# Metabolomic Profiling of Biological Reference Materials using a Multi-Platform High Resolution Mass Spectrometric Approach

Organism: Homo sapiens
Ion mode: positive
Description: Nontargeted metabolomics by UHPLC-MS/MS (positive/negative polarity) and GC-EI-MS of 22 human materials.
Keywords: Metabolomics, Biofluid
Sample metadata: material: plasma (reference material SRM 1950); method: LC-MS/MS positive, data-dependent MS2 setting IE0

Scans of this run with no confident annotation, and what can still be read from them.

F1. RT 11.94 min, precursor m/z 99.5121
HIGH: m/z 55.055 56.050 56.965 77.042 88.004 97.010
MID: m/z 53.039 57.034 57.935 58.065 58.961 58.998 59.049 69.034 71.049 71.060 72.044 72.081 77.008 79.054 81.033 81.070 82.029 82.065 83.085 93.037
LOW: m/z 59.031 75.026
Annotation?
No formula scored well. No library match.

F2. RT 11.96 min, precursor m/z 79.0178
HIGH: m/z 53.003 [C3HO+ (C2H2 lost)]
MID: m/z 52.031 55.018 56.965
LOW: m/z 50.015 51.023 53.998 54.010 67.510 71.013 76.515
Identity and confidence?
The ion is C5H3O+. May be an in-source fragment.

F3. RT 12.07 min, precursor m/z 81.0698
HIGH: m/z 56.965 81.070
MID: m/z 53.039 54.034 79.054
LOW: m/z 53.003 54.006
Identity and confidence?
The ion is C6H9+. May be an in-source fragment.

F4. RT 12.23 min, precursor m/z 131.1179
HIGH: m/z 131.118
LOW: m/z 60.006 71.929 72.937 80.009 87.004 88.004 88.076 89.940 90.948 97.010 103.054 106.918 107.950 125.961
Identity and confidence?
The ion is C6H15N2O+.

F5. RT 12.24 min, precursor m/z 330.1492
HIGH: m/z 330.150 [C19H21FNO3+ precursor]
MID: m/z 192.118 [C12H15FN+]
LOW: m/z 52.939 59.907 60.081 [C3H10N+] 68.098 70.065 [C4H8N+] 85.028 [C4H5O2+] 92.079 123.044 127.111 [C8H15O+] 129.161 151.039 [C8H7O3+]
Identity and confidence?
[M+H]+ of C19H20FNO3, probably Paroxetine, Fc1ccc(C2CCNCC2COc2ccc3c(c2)OCO3)cc1.
Chance of each structure for C19H20FNO3 [M+H]+: 89% Paroxetine, Fc1ccc(C2CCNCC2COc2ccc3c(c2)OCO3)cc1; 11% something else

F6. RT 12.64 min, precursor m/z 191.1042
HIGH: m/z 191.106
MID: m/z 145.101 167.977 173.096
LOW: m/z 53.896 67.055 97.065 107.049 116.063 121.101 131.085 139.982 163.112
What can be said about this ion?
By mass alone: 121.101 C9H13+, 97.065 C6H9O+, 67.055 C5H7+. No formula scored well. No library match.

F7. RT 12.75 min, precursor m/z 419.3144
HIGH: m/z 71.086 [C5H11+] 85.101 [C6H13+] 149.023 [C8H5O3+]
MID: m/z 57.070 [C4H9+]
LOW: m/z 51.057 88.941 92.082 127.148 [C9H19+] 159.004 184.074 [C9H12O4+•] 273.729 280.022 387.359
Annotation?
Ion C26H43O4+, likely [M+H]+ of C26H42O4; structure open.
Chance of each structure for C26H42O4 [M+H]+: 30% Diisononyl phthalate, CC(C)CCCCCCOC(=O)c1ccccc1C(=O)OCCCCCCC(C)C; 5% Bis(3,5,5-trimethylhexyl) phthalate, CC(CCOC(=O)c1ccccc1C(=O)OCCC(C)CC(C)(C)C)CC(C)(C)C; 3% bis(2,4-dimethylheptyl) benzene-1,2-dicarboxylate, CCCC(C)CC(C)COC(=O)c1ccccc1C(=O)OCC(C)CC(C)CCC; 62% something else

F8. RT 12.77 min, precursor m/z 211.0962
HIGH: m/z 151.075 [C9H11O2+ (C2H4O2 lost)] 165.091 [C10H13O2+ (CH2O2 lost)] 193.086 [C11H13O3+ (H2O lost)]
LOW: m/z 211.096 [C11H15O4+ precursor]
What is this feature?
Tentatively 3-(3,5-dimethoxyphenyl)propanoic acid, COc1cc(CCC(=O)O)cc(OC)c1 or a related isomer (C11H14O4, [M+H]+).
Chance of each structure for C11H14O4 [M+H]+: 38% 3-(3,5-dimethoxyphenyl)propanoic acid, COc1cc(CCC(=O)O)cc(OC)c1; 62% something else

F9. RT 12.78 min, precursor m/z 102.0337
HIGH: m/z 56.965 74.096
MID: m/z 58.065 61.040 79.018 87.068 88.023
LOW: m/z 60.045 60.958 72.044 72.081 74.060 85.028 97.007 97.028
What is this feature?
No formula scored well. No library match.

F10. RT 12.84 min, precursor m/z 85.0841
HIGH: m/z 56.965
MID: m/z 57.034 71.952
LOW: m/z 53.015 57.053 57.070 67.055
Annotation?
The ion is C5H10N+. What was isolated is the M+1 isotope of that ion.

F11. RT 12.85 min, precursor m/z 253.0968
HIGH: m/z 182.096 [C13H12N+ (C2HNO2 lost)]
MID: m/z 225.102 [C14H13N2O+ (CO lost)] 253.097 [C15H13N2O2+ precursor]
What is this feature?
[M+H]+ of C15H12N2O2, probably phenytoin, O=C1NC(=O)C(c2ccccc2)(c2ccccc2)N1.
Chance of each structure for C15H12N2O2 [M+H]+: 74% phenytoin, O=C1NC(=O)C(c2ccccc2)(c2ccccc2)N1; 7% 5-imino-4,4-diphenyl-1,3-oxazolidin-2-one, N=C1OC(=O)NC1(c1ccccc1)c1ccccc1; 6% 5,5-diphenylpyrazolidine-3,4-dione, O=C1NNC(c2ccccc2)(c2ccccc2)C1=O; 4% 6,6-diphenyl-4H-1,3,4-oxadiazin-5-one, O=C1NN=COC1(c1ccccc1)c1ccccc1; 9% something else

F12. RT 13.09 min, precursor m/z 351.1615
HIGH: m/z 253.195 [C19H25+ (H2O4S lost)]
MID: m/z 351.163 [C19H27O4S+ precursor]
LOW: m/z 81.070 [C6H9+] 92.079 109.101 121.101 [C9H13+] 135.116 143.086 145.101 [C11H13+] 157.101 [C12H13+] 159.117 [C12H15+] 171.117 [C13H15+] 173.132 [C13H17+] 197.132 [C15H17+] 211.149 225.163 [C17H21+] 271.206 [C19H27O+ (SO3 lost)]
What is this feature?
Best ion formula, uncertain: C19H27O4S+.

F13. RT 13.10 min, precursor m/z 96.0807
HIGH: m/z 55.055 [C4H7+ (C2H3N lost)]
MID: m/z 96.080 [C6H10N+ precursor]
LOW: m/z 50.948
What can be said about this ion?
The ion is C6H10N+. This scan alone may not settle the call.

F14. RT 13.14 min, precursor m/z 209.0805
HIGH: m/z 191.070 [C11H11O3+ (H2O lost)]
MID: m/z 139.039 [C7H7O3+ (C4H6O lost)] 153.054 [C8H9O3+ (C3H4O lost)]
LOW: m/z 54.083 57.070 [C4H9+] 63.954 95.085 [C7H11+] 117.959 150.158 163.074 163.148 191.221 197.966 209.079 [C11H13O4+ precursor]
Best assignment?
Ion C11H13O4+, likely [M+H]+ of C11H12O4; structure open.
Chance of each structure for C11H12O4 [M+H]+: 23% 3,4-Dimethoxycinnamic acid, COc1ccc(C=CC(=O)O)cc1OC; 77% something else

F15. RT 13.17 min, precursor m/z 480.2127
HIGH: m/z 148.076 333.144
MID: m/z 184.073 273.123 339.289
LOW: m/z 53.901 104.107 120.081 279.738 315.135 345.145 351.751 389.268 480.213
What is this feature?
By mass alone: 120.081 C8H10N+, 104.107 C5H14NO+. Tentative formulas, best first: C26H30N3O6+ (score 0.44, explains 76%). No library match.

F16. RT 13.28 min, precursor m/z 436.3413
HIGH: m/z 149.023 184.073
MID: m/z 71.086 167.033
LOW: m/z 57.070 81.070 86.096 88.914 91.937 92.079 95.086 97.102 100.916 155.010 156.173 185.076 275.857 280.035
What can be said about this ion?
By mass alone: 95.086 C7H11+, 86.096 C5H12N+, 71.086 C5H11+, 57.070 C4H9+. No formula scored well. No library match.

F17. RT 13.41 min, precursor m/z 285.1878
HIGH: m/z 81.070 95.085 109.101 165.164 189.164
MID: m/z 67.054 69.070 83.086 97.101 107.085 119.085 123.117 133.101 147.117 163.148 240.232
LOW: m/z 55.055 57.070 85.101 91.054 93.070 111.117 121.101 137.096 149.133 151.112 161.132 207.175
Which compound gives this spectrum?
By mass alone: 165.164 C12H21+, 163.148 C12H19+, 151.112 C10H15O+, 149.133 C11H17+, 137.096 C9H13O+, 123.117 C9H15+, 121.101 C9H13+, 111.117 C8H15+, 109.101 C8H13+, 107.085 C8H11+, 97.101 C7H13+, 95.085 C7H11+, 93.070 C7H9+, 85.101 C6H13+, 83.086 C6H11+, 81.070 C6H9+, 69.070 C5H9+, 67.054 C5H7+, 57.070 C4H9+, 55.055 C4H7+. Tentative formulas, best first: C16H29O2S+ (score 0.32, explains 95%). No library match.

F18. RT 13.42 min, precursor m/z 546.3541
HIGH: m/z 104.107 [C5H14NO+] 184.073 [C5H15NO4P+]
MID: m/z 487.279
LOW: m/z 86.096 [C5H12N+] 146.982 185.077 341.305 [C21H41O3+] 546.351 [C28H53NO7P+ precursor]
Best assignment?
Tentatively the lipid LPC 20:3 (C28H52NO7P, [M+H]+). This scan alone may not settle the call.

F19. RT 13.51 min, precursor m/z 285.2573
HIGH: m/z 285.258 [C21H33+ precursor]
MID: m/z 189.164 [C14H21+ (C7H12 lost)] 267.174
LOW: m/z 81.070 [C6H9+] 83.086 [C6H11+] 85.028 92.079 95.085 [C7H11+] 97.101 [C7H13+] 107.086 [C8H11+] 109.101 [C8H13+] 121.101 [C9H13+] 123.117 [C9H15+] 133.101 [C10H13+] 135.117 [C10H15+] 147.117 [C11H15+] 149.132 [C11H17+] 161.133 [C12H17+] 163.148 [C12H19+] 173.060 175.148 [C13H19+] 197.096 203.179 [C15H23+ (C6H10 lost)] 215.106 215.179 [C16H23+ (C5H10 lost)] 225.128 229.194 [C17H25+ (C4H8 lost)] 243.138
Best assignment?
The ion is C21H33+. This scan alone may not settle the call.
Chance of each structure: 30% pregnanediol, CC(O)C1CCC2C3CCC4CC(O)CCC4(C)C3CCC12C as [M+H-2H2O]+; 5% C=C1CCC(=CC=C2CCCC3(C)C(C)CCC23)CC1C as [M+H]+; 3% bolasterone m, CC1CC2CC(O)CCC2(C)C2CCC3(C)C(CCC3(C)O)C12 as [M+H-2H2O]+; 62% something else
